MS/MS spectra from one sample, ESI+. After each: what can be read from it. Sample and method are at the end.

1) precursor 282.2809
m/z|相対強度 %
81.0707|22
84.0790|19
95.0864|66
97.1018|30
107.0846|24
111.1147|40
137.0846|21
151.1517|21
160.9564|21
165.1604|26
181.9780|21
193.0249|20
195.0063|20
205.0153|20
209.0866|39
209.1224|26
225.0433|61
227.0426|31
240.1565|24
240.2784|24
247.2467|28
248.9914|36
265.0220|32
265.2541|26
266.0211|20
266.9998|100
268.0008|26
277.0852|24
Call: Ion formula C18H36NO+; adduct and structure open. A better scan would help confirm this. Some main peaks are unassigned, so the spectrum may be mixed. RT = 6.6 min

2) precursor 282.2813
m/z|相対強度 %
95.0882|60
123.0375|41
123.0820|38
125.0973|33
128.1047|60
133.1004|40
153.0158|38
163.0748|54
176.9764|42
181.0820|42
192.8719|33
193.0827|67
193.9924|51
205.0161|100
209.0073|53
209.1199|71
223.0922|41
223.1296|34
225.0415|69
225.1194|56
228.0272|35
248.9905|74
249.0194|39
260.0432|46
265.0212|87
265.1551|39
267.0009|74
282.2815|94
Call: Ion formula C18H36NO+; adduct and structure open. A better scan would help confirm this. Some main peaks are unassigned, so the spectrum may be mixed. RT = 6.6 min

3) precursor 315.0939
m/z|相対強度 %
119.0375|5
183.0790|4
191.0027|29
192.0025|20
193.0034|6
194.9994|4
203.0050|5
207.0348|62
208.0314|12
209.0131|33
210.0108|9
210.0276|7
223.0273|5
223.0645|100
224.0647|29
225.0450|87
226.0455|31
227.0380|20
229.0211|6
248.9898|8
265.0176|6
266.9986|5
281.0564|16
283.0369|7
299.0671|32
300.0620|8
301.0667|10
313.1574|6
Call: Likely siloxane background ion. RT = 6.6 min

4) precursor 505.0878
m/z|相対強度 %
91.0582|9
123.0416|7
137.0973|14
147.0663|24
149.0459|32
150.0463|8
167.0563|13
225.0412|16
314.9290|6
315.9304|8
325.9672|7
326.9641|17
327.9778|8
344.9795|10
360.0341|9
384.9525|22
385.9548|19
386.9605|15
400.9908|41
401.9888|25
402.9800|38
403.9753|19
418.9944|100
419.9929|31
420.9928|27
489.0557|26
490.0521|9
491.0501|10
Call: By mass alone: 137.0973 C9H13O+. No confident formula. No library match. RT = 6.6 min

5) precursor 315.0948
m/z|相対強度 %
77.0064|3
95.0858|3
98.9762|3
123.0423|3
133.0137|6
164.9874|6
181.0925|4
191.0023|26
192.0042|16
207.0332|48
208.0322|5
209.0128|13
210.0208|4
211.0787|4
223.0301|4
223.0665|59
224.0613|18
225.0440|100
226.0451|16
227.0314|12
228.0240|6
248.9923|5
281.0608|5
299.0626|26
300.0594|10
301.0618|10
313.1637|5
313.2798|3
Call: Likely siloxane background ion. RT = 6.6 min

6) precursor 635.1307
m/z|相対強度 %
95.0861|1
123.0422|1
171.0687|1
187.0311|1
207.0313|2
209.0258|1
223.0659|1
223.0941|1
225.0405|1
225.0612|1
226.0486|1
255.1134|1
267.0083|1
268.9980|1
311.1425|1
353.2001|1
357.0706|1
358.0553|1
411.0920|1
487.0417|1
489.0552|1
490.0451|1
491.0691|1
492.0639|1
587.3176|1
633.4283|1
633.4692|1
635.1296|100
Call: By mass alone: 95.0861 C7H11+. No confident formula. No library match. RT = 6.7 min

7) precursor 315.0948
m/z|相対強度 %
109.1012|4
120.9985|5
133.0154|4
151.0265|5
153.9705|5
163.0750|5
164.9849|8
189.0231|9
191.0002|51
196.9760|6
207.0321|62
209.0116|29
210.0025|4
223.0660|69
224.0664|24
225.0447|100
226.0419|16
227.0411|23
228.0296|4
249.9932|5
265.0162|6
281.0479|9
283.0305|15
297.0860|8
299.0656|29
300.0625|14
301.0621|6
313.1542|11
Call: Likely siloxane background ion. RT = 6.7 min

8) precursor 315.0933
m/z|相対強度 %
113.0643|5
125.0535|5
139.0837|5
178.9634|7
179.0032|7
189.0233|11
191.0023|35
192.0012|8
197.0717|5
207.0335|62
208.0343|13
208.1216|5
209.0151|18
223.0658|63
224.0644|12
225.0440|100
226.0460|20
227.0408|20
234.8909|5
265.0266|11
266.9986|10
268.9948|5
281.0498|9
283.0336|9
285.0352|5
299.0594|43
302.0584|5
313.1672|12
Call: Ion formula probably C12H15F3N2NaO3+. Another ion of the same compound would help confirm this. RT = 6.7 min.
Peak assignments: m/z 225.0440 C8H8F2N2NaO2+ loss of C4H7FO | m/z 209.0151 C4H5F3N2NaO3+ | m/z 207.0335 C8H6F2N2NaO+ | m/z 197.0717 C9H10FN2O2+ | m/z 189.0233 C7H5F2NO3+• | m/z 139.0837 C5H12N2NaO+

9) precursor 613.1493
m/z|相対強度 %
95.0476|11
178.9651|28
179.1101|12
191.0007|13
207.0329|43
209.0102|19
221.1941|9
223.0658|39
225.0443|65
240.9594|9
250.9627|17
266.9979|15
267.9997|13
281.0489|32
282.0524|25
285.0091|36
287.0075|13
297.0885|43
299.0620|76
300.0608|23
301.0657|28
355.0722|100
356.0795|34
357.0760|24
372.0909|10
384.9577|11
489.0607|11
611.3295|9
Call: No confident formula. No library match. RT = 6.7 min

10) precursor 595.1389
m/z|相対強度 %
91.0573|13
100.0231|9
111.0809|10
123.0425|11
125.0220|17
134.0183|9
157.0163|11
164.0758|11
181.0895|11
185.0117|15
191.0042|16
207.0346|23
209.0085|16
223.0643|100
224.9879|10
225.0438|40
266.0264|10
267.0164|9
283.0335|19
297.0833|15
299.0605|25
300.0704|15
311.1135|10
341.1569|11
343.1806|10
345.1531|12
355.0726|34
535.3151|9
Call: Likely siloxane background ion. A better scan would help confirm this. RT = 6.8 min

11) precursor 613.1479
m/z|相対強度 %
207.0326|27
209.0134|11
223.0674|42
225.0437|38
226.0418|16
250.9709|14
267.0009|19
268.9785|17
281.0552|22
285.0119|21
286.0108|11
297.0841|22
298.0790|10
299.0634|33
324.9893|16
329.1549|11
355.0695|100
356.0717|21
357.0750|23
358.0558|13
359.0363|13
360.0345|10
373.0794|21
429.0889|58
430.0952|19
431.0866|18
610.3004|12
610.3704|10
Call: Likely siloxane background ion. RT = 6.8 min

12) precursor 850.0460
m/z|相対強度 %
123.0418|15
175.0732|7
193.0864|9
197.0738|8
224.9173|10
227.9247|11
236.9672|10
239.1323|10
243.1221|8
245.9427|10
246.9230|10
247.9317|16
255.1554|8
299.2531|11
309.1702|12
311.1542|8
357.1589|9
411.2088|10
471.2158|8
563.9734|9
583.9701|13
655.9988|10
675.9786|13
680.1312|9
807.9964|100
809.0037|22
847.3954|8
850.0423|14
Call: Neutral losses: C3H6 to 807.9964. No confident formula. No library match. RT = 6.8 min

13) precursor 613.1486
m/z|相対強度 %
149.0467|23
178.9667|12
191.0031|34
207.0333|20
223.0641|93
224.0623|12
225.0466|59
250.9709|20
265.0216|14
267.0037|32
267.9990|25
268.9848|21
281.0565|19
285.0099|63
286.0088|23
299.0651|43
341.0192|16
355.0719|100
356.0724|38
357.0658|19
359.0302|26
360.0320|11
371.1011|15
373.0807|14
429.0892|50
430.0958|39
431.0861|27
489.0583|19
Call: Likely siloxane background ion. RT = 6.8 min

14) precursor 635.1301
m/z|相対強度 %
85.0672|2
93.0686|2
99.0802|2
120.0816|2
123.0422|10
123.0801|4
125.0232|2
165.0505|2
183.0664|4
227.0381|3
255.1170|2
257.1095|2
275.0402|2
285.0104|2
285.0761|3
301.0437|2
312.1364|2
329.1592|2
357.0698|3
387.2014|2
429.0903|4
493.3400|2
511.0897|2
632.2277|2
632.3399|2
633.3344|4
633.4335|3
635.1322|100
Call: By mass alone: 120.0816 C8H10N+. Commonly read as 120.0816 (phenylalanine immonium), though other structures fit. No confident formula. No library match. RT = 6.8 min

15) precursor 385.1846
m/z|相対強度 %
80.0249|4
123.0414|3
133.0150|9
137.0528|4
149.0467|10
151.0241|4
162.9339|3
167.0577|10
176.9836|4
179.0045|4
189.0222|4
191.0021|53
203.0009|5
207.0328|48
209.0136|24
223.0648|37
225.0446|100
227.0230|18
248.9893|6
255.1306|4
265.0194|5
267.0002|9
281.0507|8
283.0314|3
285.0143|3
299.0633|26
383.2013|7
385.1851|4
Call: Likely siloxane background ion. RT = 6.8 min

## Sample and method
Sample origin: Eggerthella lenta
Acquired on: maXis
Preparation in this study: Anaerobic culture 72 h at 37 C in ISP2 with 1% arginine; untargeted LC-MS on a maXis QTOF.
Medium: ISP2 with 1% arginine
Method: maXis
Time: 72 h
Setting: anaerobic, 37 C
Strain: CC86D54
Data set: UCSF E lenta cultures of 30 isolates
Tags: culture
